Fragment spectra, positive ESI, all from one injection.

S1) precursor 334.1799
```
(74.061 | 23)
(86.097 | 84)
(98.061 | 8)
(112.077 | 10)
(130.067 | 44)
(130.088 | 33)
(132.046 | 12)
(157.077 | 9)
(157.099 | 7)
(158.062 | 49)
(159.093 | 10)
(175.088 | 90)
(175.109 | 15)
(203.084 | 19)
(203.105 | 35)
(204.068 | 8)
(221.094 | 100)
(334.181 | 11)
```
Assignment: C17H24N3O4+; most likely C17H23N3O4 as [M+H]+. No structure assigned. A better scan would help confirm this. Observed at 3.4 min.
Ranked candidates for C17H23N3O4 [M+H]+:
CC(C)CC(NC(=O)C(N)CC1C(=O)Nc2ccccc21)C(=O)O 0.09
CC(C)CC(N)C(=O)NC(CC1C(=O)Nc2ccccc21)C(=O)O (in silico) 0.05
not listed 0.86

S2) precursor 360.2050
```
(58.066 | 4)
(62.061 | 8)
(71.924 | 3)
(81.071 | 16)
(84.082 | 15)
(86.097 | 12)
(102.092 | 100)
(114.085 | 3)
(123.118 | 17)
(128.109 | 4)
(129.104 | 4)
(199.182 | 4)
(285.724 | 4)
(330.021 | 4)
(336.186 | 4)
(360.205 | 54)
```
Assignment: C17H30NO7+; most likely C17H29NO7 as [M+H]+. No structure assigned. Observed at 3.4 min.
Ranked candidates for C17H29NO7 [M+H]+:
CC1(C)CC(OC(=O)CC(CC(=O)O)C(=O)O)CC(C)(C)N1CCO (in silico) 0.13
not listed 0.87

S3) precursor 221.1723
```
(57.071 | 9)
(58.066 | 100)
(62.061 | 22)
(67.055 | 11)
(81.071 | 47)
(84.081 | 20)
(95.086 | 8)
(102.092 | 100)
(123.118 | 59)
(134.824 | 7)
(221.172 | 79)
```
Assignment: By mass alone: 84.081 C5H10N+, 58.066 C3H8N+. No formula scored well. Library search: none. Observed at 3.4 min.

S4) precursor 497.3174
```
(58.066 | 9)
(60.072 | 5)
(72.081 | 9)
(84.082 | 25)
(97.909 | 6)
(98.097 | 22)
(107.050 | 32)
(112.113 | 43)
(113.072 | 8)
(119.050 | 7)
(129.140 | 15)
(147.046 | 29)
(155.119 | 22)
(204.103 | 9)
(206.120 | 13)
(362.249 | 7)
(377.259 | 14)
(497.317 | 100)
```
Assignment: C28H41N4O4+; most likely C28H40N4O4 as [M+H]+. No structure assigned. A better scan would help confirm this. Observed at 3.4 min.
Ranked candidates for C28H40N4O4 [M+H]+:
O=C1CC(c2ccc(O)cc2)NCCCNCCCCN(C(=O)CCc2ccc(O)cc2)CCCN1 (in silico) 0.16
not listed 0.84

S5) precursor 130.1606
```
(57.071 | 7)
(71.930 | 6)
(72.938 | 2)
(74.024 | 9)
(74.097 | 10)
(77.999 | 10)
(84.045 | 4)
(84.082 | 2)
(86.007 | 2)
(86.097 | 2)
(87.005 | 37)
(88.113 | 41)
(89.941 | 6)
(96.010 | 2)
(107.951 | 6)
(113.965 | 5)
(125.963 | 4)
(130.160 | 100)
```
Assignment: Mass differences fit C3H6 to 88.113, C4H8 to 74.097. Composition C8H20N+; not identified further. A better scan would help confirm this. Observed at 3.4 min.

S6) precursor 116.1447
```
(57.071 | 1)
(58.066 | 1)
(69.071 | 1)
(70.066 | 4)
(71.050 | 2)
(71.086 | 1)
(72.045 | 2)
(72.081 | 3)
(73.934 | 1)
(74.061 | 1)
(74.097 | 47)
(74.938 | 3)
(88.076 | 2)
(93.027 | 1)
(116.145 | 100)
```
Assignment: Mass differences fit C3H6 to 74.097. C7H18N+; most likely C7H17N as [M+H]+. No structure assigned. Class: Organonitrogen compounds. A better scan would help confirm this. Observed at 3.4 min.
Ranked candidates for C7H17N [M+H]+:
Butylisopropylamine, CCCCNC(C)C 0.16
methanidyl(dipropyl)azanium, [CH2-][NH+](CCC)CCC 0.03
not listed 0.81

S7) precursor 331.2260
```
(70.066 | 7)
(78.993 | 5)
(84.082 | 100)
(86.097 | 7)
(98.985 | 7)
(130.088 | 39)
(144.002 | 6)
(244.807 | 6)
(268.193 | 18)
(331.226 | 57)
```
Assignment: C16H31N2O5+; most likely C16H30N2O5 as [M+H]+. No structure assigned. Class: Carboxylic acids and derivatives. A better scan would help confirm this. Observed at 3.4 min.
Ranked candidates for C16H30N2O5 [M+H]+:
NC(CCCCNC(=O)CCCCCCCCC(=O)O)C(=O)O (in silico) 0.10
NCCCCC(NC(=O)CCCCCCCCC(=O)O)C(=O)O (in silico) 0.06
not listed 0.84

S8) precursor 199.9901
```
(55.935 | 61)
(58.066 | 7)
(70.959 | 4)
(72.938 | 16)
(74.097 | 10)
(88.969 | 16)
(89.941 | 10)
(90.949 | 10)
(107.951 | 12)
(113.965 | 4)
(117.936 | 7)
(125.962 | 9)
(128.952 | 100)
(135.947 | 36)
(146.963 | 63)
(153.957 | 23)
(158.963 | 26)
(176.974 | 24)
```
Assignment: Likely inorganic or metal-containing ion. Observed at 3.4 min.

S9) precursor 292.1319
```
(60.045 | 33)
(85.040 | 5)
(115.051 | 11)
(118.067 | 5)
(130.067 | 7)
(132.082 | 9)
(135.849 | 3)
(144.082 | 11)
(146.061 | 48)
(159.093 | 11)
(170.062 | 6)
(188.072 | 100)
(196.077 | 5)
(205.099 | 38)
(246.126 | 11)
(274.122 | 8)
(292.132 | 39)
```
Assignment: Mass differences fit CH2O2 to 246.126. [M+H]+ of C14H17N3O4; probably NC(CO)C(=O)NC(Cc1c[nH]c2ccccc12)C(=O)O or a near isomer. Class: Carboxylic acids and derivatives. Observed at 3.5 min.
Ranked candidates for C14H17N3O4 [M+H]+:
NC(CO)C(=O)NC(Cc1c[nH]c2ccccc12)C(=O)O 0.74
not listed 0.26

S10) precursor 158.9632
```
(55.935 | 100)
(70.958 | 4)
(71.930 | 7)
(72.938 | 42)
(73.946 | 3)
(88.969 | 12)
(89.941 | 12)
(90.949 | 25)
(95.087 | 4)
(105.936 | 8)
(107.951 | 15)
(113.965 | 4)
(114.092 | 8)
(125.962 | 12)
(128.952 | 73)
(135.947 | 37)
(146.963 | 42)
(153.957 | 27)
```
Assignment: Likely inorganic or metal-containing ion. Observed at 3.5 min.

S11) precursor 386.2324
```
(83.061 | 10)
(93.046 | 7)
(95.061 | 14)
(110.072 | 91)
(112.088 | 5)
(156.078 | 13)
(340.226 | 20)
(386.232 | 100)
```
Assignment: Mass differences fit CH2O2 to 340.226. Tentative composition C18H32N3O6+. Class: Carboxylic acids and derivatives. Observed at 3.5 min.

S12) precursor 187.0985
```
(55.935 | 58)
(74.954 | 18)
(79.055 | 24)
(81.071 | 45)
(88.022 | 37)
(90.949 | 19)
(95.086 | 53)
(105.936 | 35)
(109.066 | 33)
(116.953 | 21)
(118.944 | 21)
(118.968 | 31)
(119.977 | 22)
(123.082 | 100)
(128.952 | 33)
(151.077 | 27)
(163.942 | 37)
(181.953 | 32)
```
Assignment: Mass differences fit 2 H2O to 151.077, CH2O2 + H2O to 123.082. Composition C9H15O4+; not identified further. A better scan would help confirm this. Much of the strong signal is not assigned to this ion. Observed at 3.5 min.

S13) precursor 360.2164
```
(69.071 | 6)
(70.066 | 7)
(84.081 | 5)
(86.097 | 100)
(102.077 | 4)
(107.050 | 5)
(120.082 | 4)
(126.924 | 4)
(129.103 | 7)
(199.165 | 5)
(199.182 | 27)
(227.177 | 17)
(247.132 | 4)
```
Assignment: C16H30N3O6+; most likely C16H29N3O6 as [M+H]+. No structure assigned. Observed at 3.5 min.
Ranked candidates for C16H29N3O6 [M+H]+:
Ile-Ile-Asp, CCC(C)C(N)C(=O)NC(C(=O)NC(CC(=O)O)C(=O)O)C(C)CC 0.11
Ile-Leu-Asp, CCC(C)C(N)C(=O)NC(CC(C)C)C(=O)NC(CC(=O)O)C(=O)O 0.09
Leu-Ile-Asp, CCC(C)C(NC(=O)C(N)CC(C)C)C(=O)NC(CC(=O)O)C(=O)O 0.08
Leu-Leu-Asp, CC(C)CC(N)C(=O)NC(CC(C)C)C(=O)NC(CC(=O)O)C(=O)O 0.06
not listed 0.66

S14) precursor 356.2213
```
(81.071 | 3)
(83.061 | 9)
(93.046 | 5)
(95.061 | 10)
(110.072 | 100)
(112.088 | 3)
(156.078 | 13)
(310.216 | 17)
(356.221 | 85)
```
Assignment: Mass differences fit CH2O2 to 310.216. C17H30N3O5+; most likely C17H29N3O5 as [M+H]+. No structure assigned. Class: Carboxylic acids and derivatives. A better scan would help confirm this. Observed at 3.5 min.

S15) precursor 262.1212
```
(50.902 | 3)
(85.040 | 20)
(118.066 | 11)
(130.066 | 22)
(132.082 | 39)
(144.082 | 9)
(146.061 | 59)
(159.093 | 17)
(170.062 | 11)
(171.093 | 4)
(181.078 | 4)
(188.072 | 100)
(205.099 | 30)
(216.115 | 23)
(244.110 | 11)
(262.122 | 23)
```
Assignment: Mass differences fit H2O to 244.110, CH2O2 to 216.115. Tentative composition C10H20N3O3S+. Observed at 3.5 min.

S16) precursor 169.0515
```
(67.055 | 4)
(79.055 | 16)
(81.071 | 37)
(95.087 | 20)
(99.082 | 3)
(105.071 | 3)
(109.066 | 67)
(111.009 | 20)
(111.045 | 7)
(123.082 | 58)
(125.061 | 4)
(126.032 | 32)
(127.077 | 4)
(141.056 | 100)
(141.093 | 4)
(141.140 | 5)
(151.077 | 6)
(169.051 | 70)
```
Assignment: Mass differences fit CO to 141.056. [M+H]+ of C8H8O4; best candidate, uncertain: 2,6-Dimethoxyquinone, COC1=CC(=O)C=C(OC)C1=O. Class: Organooxygen compounds. A better scan would help confirm this. Observed at 3.5 min.
Ranked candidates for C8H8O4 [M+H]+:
2,6-Dimethoxyquinone, COC1=CC(=O)C=C(OC)C1=O 0.61
2,5-Dimethoxy-1,4-benzoquinone, COC1=CC(=O)C(OC)=CC1=O 0.07
4,5-dimethoxycyclohexa-3,5-diene-1,2-dione, COC1=CC(=O)C(=O)C=C1OC 0.05
3,5-dimethoxycyclohexa-3,5-diene-1,2-dione, COC1=CC(=O)C(=O)C(OC)=C1 0.03
not listed 0.24

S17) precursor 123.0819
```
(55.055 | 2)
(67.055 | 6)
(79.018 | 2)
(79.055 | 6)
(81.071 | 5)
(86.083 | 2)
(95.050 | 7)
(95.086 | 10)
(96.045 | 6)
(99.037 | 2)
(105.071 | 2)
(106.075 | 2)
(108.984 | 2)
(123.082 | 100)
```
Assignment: Mass differences fit H2O to 105.071, CO to 95.086, C2H4 to 95.050, C2H2O to 81.071. C8H11O+; most likely C8H10O as [M+H]+. No structure assigned. Observed at 3.5 min.
Ranked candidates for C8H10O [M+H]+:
4-Ethylphenol, CCc1ccc(O)cc1 0.06
2-Phenylethanol, OCCc1ccccc1 0.03
2-Ethylphenol, CCc1ccccc1O 0.03
not listed 0.88

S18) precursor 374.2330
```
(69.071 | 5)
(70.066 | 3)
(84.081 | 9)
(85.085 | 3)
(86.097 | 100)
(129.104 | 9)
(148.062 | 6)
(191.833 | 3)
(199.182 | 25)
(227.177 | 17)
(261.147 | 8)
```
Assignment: [M+H]+ of C17H31N3O6; a weak lead is Ile-Ile-Glu, CCC(C)C(N)C(=O)NC(C(=O)NC(CCC(=O)O)C(=O)O)C(C)CC or something close to it. Observed at 3.5 min.
Ranked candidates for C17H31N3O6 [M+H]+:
Ile-Ile-Glu, CCC(C)C(N)C(=O)NC(C(=O)NC(CCC(=O)O)C(=O)O)C(C)CC 0.17
Leu-Leu-Glu, CC(C)CC(N)C(=O)NC(CC(C)C)C(=O)NC(CCC(=O)O)C(=O)O 0.10
Ile-Leu-Glu, CCC(C)C(N)C(=O)NC(CC(C)C)C(=O)NC(CCC(=O)O)C(=O)O 0.07
Leu-Ile-Glu, CCC(C)C(NC(=O)C(N)CC(C)C)C(=O)NC(CCC(=O)O)C(=O)O 0.05
not listed 0.61

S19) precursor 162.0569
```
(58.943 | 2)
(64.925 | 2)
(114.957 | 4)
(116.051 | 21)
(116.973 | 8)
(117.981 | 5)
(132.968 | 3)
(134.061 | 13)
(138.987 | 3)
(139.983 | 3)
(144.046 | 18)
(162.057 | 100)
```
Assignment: Mass differences fit H2O to 144.046, CO to 134.061, CH2O2 to 116.051. C9H8NO2+; most likely C9H7NO2 as [M+H]+. No structure assigned. A better scan would help confirm this. Observed at 3.5 min.
Ranked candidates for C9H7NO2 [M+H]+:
2,8-Quinolinediol, O=c1ccc2cccc(O)c2[nH]1 0.24
Quinoline-4,8-diol, Oc1ccnc2c(O)cccc12 0.06
4-(2-oxo-1H-pyridin-3-yl)but-3-ynal, O=CCC#Cc1ccc[nH]c1=O 0.05
not listed 0.65

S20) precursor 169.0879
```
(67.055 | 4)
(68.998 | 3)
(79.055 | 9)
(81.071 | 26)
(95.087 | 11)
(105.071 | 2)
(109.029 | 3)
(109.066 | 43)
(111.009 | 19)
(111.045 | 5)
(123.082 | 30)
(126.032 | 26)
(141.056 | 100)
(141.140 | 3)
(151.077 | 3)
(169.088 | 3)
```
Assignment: Mass differences fit C2H4 to 141.056, CH2O2 to 123.082, C2H4O2 to 109.066, C2H2O3 to 95.087. C9H13O3+; most likely C9H12O3 as [M+H]+. No structure assigned. A better scan would help confirm this. Observed at 3.5 min.

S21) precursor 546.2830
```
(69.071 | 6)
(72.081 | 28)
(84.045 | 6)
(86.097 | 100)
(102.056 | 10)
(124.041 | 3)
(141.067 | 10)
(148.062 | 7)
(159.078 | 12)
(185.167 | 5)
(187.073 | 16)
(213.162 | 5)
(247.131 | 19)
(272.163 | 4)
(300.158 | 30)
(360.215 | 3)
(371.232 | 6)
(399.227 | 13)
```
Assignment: C23H40N5O10+; most likely C23H39N5O10 as [M+H]+. No structure assigned. Class: Carboxylic acids and derivatives. A better scan would help confirm this. Observed at 3.5 min.
Ranked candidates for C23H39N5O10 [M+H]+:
CCC(C)C(NC(=O)C(CCC(=O)O)NC(=O)CN)C(=O)NC(C(=O)NC(CCC(=O)O)C(=O)O)C(C)C (in silico) 0.10
not listed 0.90

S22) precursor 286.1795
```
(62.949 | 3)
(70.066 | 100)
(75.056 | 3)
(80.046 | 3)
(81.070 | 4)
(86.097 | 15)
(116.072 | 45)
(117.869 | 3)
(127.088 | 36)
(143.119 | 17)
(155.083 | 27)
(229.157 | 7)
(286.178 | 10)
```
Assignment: C13H24N3O4+; most likely C13H23N3O4 as [M+H]+. No structure assigned. A better scan would help confirm this. Observed at 3.6 min.
Ranked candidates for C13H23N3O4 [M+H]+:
Gly-Ile-Pro, CCC(C)C(NC(=O)CN)C(=O)N1CCCC1C(=O)O 0.33
Gly-Leu-Pro, CC(C)CC(NC(=O)CN)C(=O)N1CCCC1C(=O)O 0.03
not listed 0.64

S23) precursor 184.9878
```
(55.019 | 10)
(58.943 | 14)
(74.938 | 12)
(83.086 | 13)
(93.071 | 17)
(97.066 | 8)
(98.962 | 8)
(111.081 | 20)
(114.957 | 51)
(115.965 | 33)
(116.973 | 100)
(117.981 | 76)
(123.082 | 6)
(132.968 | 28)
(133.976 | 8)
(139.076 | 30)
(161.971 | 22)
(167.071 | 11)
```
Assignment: Likely inorganic or metal-containing ion. Observed at 3.6 min.

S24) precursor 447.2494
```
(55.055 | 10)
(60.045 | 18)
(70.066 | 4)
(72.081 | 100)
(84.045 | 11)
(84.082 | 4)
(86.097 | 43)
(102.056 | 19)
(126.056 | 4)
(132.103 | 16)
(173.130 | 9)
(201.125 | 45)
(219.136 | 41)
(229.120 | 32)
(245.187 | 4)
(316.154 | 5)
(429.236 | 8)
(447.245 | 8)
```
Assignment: C19H35N4O8+; most likely C19H34N4O8 as [M+H]+. No structure assigned. A better scan would help confirm this. Observed at 3.6 min.

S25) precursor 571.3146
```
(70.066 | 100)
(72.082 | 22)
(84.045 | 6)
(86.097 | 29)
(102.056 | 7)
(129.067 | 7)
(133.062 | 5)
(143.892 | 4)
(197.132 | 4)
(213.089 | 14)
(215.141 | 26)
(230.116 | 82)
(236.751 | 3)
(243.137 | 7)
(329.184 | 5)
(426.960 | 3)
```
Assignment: By mass alone: 86.097 C5H12N+, 72.082 C4H10N+, 70.066 C4H8N+. No formula scored well. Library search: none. Observed at 3.6 min.

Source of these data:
Species: Mus musculus
Acquired on: Q Exactive
Study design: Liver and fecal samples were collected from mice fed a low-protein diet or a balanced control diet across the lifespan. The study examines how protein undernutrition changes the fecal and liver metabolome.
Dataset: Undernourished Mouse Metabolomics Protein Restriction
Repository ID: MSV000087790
